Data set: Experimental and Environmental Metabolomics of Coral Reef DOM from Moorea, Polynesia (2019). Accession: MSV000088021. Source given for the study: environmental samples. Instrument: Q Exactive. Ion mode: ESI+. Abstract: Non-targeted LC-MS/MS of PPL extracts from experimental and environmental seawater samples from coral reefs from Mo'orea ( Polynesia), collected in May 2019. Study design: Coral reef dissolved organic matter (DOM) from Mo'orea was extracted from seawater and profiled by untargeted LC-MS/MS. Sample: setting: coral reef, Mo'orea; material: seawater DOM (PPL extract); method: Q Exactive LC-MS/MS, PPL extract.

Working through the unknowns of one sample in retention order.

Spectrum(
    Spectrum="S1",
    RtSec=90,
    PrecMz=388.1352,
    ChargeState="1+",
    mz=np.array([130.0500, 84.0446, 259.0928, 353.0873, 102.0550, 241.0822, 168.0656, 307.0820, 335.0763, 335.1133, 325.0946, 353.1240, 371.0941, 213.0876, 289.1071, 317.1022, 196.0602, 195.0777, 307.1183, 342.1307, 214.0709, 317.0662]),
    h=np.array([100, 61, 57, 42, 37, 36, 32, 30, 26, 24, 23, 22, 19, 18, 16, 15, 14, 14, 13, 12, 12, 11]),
    ann=["C5H8NO3+", "C4H6NO+", "C10H15N2O6+", "", "C4H8NO2+", "C10H13N2O5+", "C8H10NO3+", "", "", "", "", "", "", "C9H13N2O4+", "", "", "C9H10NO4+", "", "", "C14H20N3O7+", "C9H12NO5+", ""]
)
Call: Likely formula C15H21N3O9 ([M+H]+, ion C15H22N3O9+). Confidence 0.75.

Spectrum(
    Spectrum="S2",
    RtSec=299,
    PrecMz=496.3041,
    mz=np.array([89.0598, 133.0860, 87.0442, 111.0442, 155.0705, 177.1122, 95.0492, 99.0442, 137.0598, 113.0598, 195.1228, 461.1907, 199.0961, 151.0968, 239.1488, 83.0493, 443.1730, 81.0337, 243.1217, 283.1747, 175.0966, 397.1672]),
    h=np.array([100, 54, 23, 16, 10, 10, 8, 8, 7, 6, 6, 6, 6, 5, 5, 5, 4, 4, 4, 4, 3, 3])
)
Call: Small ions: 155.0705 C8H11O3+, 151.0968 C6H15O4+, 137.0598 C8H9O2+, 133.0860 C6H13O3+, 113.0598 C6H9O2+, 111.0442 C6H7O2+, 99.0442 C5H7O2+, 95.0492 C6H7O+, 89.0598 C4H9O2+, 87.0442 C4H7O2+, 83.0493 C5H7O+. Tentative formulas, best first: C23H47NO8P+ (score 0.42, explains 90%). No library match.

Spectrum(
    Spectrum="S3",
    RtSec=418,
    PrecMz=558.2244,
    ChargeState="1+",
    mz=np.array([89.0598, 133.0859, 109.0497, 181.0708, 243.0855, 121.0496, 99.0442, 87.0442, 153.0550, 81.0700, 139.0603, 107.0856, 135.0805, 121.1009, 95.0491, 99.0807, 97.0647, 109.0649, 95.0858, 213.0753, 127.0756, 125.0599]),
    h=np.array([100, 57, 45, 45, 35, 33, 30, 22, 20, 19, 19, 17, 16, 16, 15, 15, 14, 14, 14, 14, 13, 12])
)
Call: Small ions: 153.0550 C8H9O3+, 135.0805 C9H11O+, 133.0859 C6H13O3+, 127.0756 C7H11O2+, 125.0599 C7H9O2+, 121.1009 C9H13+, 121.0496 C4H9O4+, 109.0649 C7H9O+, 109.0497 C3H9O4+, 107.0856 C8H11+, 99.0807 C6H11O+, 99.0442 C5H7O2+, 97.0647 C6H9O+, 95.0858 C7H11+, 95.0491 C6H7O+, 89.0598 C4H9O2+, 87.0442 C4H7O2+, 81.0700 C6H9+. Tentative formulas, best first: C18H40NO18+ (score 0.37, explains 94%). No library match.

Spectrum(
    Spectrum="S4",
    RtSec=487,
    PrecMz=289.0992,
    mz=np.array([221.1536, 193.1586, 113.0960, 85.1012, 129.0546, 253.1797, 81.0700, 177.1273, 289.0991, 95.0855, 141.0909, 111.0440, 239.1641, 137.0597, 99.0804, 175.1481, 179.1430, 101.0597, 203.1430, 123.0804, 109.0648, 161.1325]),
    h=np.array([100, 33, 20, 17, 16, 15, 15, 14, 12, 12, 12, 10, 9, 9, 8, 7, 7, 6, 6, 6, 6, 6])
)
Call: Small ions: 161.1325 C12H17+, 137.0597 C8H9O2+, 129.0546 C6H9O3+, 123.0804 C8H11O+, 111.0440 C6H7O2+, 109.0648 C7H9O+, 101.0597 C5H9O2+, 99.0804 C6H11O+, 95.0855 C7H11+, 85.1012 C6H13+, 81.0700 C6H9+. No formula scored well. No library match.

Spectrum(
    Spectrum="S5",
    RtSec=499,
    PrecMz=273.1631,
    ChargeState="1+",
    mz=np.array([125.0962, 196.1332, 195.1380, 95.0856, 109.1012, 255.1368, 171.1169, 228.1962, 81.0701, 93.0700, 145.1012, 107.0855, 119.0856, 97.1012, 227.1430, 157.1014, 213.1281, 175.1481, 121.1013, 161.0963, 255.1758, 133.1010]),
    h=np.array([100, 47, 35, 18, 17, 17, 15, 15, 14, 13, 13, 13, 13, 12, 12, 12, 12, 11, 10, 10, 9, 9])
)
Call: Tentative formulas, best first: C13H25N2O2S+ (score 0.51, explains 82%). Top candidate: [M+H]+ of C13H24N2O2S. Assuming C13H25N2O2S+: fragments: 196.1332 C11H18NO2+, 195.1380 C12H19O2+, 175.1481 C13H19+, 171.1169 C13H15+, 161.0963 C11H13O+, 157.1014 C12H13+, 145.1012 C11H13+, 133.1010 C10H13+, 125.0962 C8H13O+, 121.1013 C9H13+, 119.0856 C9H11+, 109.1012 C8H13+, 107.0855 C8H11+, 97.1012 C7H13+, 95.0856 C7H11+, 93.0700 C7H9+, 81.0701 C6H9+. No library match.

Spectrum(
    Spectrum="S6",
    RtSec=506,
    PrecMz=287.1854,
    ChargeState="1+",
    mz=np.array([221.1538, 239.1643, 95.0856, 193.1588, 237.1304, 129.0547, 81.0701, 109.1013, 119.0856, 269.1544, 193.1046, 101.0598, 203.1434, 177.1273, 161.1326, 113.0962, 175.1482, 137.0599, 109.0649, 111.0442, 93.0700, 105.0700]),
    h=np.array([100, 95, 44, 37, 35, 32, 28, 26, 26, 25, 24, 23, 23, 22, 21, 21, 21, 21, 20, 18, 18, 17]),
    ann=["C14H21O2+", "C14H23O3+", "C7H11+", "C13H21O+", "", "C6H9O3+", "C6H9+", "C8H13+", "C9H11+", "", "", "C5H9O2+", "C14H19O+", "C12H17O+", "C12H17+", "C7H13O+", "C13H19+", "C8H9O2+", "C7H9O+", "C6H7O2+", "C7H9+", "C8H9+"]
)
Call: Ion formula probably C15H27O5+. Confidence 0.57.

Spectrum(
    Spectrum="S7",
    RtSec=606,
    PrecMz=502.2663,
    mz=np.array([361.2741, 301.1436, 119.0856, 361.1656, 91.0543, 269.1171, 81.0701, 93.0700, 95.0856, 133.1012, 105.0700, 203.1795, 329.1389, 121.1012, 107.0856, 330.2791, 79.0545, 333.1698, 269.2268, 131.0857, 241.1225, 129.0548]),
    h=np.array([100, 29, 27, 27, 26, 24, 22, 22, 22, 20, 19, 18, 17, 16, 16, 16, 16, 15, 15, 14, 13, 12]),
    ann=["C23H37O3+", "", "C9H11+", "", "C7H7+", "C17H17O3+", "C6H9+", "C7H9+", "C7H11+", "C10H13+", "C8H9+", "C15H23+", "", "C9H13+", "C8H11+", "", "C6H7+", "", "C20H29+", "C10H11+", "C16H17O2+", "C6H9O3+"]
)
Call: Ion formula probably C24H40NO10+. A better scan would help confirm this. Confidence 0.72.
